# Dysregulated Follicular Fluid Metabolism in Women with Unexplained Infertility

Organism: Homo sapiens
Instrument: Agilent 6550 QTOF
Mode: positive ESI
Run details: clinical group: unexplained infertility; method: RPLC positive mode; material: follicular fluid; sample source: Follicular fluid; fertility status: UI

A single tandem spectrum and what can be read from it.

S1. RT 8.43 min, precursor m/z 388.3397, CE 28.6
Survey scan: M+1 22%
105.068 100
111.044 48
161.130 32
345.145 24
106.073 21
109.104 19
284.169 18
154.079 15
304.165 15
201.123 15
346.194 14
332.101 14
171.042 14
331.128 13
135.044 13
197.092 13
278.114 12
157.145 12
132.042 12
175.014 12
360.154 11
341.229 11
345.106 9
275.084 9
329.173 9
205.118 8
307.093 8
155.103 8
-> Best ion formula, uncertain: C22H46NO4+. Some main peaks are unassigned, so the spectrum may be mixed.
